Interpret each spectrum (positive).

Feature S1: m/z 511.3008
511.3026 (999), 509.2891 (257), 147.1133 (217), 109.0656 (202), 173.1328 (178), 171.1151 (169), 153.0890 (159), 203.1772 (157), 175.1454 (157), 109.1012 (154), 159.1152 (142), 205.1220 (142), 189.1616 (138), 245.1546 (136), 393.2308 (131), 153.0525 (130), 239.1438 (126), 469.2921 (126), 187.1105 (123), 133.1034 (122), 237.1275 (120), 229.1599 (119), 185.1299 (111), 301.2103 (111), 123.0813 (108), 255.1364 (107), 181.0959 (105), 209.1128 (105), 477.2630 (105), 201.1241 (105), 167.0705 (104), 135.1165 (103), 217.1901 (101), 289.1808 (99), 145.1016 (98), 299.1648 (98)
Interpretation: Tentative composition C29H44NaO6+. Another ion of the same compound would help confirm this. RT = 5.1 min.
Annotated peaks: 109.0656 C7H9O+; 109.1012 C8H13+; 123.0813 C8H11O+; 135.1165 C10H15+; 153.0525 C6H10NaO3+; 153.0890 C7H14NaO2+; 167.0705 C9H11O3+; 173.1328 C13H17+; 201.1241 C12H18NaO+; 205.1220 C13H17O2+; 237.1275 C17H17O+; 239.1438 C17H19O+; 245.1546 C16H21O2+; 289.1808 C18H25O3+; 299.1648 C19H23O3+; 469.2921 C27H42NaO5+ (C2H2O lost); 511.3026 C29H44NaO6+ (precursor)

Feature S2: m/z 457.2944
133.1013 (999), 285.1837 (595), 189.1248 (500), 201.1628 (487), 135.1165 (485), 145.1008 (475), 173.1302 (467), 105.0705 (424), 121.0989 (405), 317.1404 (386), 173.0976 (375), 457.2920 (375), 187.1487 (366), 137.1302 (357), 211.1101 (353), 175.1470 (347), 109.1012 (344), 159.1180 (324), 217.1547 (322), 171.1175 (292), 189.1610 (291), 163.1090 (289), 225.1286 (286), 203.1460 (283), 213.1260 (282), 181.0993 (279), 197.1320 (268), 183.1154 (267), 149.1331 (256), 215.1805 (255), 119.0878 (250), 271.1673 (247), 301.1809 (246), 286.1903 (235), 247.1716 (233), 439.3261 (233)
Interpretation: Ion formula C28H41O5+; adduct and structure open. RT = 4.9 min

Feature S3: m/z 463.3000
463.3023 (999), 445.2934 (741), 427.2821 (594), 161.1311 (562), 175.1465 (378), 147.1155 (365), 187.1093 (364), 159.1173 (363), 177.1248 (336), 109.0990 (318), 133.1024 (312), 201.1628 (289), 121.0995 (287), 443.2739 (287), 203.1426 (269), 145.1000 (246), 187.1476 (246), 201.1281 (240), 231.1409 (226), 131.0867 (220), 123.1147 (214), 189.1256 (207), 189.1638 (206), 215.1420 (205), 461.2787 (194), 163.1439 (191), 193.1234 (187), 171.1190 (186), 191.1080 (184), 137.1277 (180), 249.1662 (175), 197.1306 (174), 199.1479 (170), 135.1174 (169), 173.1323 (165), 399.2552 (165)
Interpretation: Tentative composition C25H44NaO6+. A better scan would help confirm this. RT = 5.1 min.
Annotated peaks: 135.1174 C10H15+; 159.1173 C12H15+; 173.1323 C13H17+; 177.1248 C10H18NaO+; 187.1093 C11H16NaO+; 187.1476 C14H19+; 189.1256 C11H18NaO+; 189.1638 C14H21+; 199.1479 C15H19+; 201.1281 C14H17O+; 201.1628 C15H21+; 203.1426 C14H19O+; 215.1420 C15H19O+; 445.2934 C25H42NaO5+ (H2O lost); 463.3023 C25H44NaO6+ (precursor)

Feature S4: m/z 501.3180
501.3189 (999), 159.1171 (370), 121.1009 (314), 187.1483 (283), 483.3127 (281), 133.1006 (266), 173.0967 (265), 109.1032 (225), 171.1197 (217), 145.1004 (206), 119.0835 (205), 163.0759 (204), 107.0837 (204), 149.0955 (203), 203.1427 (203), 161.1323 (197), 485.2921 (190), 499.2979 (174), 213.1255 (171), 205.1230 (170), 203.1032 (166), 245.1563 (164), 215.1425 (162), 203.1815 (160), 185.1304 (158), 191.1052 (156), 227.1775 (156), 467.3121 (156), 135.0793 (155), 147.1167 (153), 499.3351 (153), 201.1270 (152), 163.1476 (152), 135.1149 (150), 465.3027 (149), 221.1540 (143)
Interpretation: Tentative composition C30H45O6+. A better scan would help confirm this. RT = 5.1 min

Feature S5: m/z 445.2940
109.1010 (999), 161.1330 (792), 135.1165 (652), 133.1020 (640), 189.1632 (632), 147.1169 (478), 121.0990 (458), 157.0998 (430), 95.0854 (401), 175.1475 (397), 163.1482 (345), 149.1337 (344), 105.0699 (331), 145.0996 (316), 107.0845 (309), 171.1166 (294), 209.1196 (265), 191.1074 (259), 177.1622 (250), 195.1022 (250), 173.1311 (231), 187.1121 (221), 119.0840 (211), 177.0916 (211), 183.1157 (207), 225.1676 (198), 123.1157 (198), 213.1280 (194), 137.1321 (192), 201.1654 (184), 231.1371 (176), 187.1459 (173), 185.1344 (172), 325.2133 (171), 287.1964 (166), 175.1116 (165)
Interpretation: Ion formula C27H41O5+; adduct and structure open. A better scan would help confirm this. RT = 5.1 min.
Annotated peaks: 95.0854 C7H11+; 105.0699 C8H9+; 107.0845 C8H11+; 109.1010 C8H13+; 135.1165 C10H15+; 137.1321 C10H17+; 147.1169 C11H15+; 161.1330 C12H17+; 163.1482 C12H19+; 171.1166 C13H15+; 175.1116 C12H15O+; 175.1475 C13H19+; 177.0916 C11H13O2+; 183.1157 C14H15+; 187.1121 C13H15O+; 189.1632 C14H21+; 191.1074 C12H15O2+; 195.1022 C11H15O3+; 213.1280 C15H17O+; 231.1371 C15H19O2+

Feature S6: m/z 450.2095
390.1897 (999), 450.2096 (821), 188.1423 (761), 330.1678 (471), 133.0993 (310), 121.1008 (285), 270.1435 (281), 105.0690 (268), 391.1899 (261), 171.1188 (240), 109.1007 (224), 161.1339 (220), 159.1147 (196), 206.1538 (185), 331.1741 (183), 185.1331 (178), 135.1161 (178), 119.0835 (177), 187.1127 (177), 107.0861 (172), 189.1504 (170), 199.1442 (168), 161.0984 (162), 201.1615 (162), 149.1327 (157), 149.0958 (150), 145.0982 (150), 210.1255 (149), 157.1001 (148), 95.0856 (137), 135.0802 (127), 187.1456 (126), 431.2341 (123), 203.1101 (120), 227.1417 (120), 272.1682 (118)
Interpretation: Losses from the precursor: C2H4O2 to 390.1897. By mass alone: 149.1327 C11H17+, 135.1161 C10H15+, 109.1007 C8H13+, 107.0861 C8H11+, 105.0690 C8H9+, 95.0856 C7H11+. Candidate ion formulas, none certain: C21H33NNaO8+ (score 0.13, explains 82%). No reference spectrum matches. RT = 5.0 min

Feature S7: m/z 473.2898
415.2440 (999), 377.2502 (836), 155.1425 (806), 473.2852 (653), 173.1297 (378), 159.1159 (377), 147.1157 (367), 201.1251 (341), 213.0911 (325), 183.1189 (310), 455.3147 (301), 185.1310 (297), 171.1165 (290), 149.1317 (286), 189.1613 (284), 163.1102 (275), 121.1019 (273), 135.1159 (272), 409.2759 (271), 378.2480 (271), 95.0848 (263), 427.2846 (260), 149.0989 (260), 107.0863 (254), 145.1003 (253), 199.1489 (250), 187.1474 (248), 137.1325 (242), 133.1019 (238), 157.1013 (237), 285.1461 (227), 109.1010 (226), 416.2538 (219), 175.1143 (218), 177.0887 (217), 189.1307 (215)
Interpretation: Losses from the precursor: CH2O2 to 427.2846. By mass alone: 171.1165 C13H15+, 159.1159 C12H15+, 157.1013 C12H13+, 149.1317 C11H17+, 137.1325 C10H17+, 135.1159 C10H15+, 109.1010 C8H13+, 95.0848 C7H11+. No confident formula. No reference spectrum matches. RT = 4.9 min

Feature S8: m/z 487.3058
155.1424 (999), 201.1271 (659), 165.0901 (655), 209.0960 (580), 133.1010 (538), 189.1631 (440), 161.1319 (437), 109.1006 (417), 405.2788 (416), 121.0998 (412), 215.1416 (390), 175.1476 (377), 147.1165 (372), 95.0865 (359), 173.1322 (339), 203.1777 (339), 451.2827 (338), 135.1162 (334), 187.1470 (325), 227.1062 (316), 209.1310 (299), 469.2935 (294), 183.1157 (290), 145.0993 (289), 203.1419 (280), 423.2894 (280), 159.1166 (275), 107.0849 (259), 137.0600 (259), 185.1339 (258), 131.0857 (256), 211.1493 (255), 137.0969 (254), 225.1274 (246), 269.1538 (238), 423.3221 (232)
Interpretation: Tentative composition C29H43O6+. A better scan would help confirm this. RT = 5.1 min.
Annotated peaks: 107.0849 C8H11+; 109.1006 C8H13+; 131.0857 C10H11+; 135.1162 C10H15+; 137.0600 C8H9O2+; 137.0969 C9H13O+; 147.1165 C11H15+; 155.1424 C10H19O+; 159.1166 C12H15+; 161.1319 C12H17+; 165.0901 C10H13O2+; 173.1322 C13H17+; 175.1476 C13H19+; 187.1470 C14H19+; 189.1631 C14H21+; 201.1271 C14H17O+; 203.1419 C14H19O+; 209.0960 C15H13O+; 225.1274 C16H17O+; 227.1062 C15H15O2+; 269.1538 C18H21O2+; 405.2788 C28H37O2+ (CH6O4 lost); 423.2894 C28H39O3+ (CH2O2 + H2O lost); 451.2827 C29H39O4+ (2 H2O lost); 469.2935 C29H41O5+ (H2O lost)

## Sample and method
Sample origin: Atta texana
MS platform: maXis
Method: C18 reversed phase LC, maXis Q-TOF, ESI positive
Material: fungus garden
Setting: fungus garden layer C
Extract: dichloromethane-methanol (2:1)
Study: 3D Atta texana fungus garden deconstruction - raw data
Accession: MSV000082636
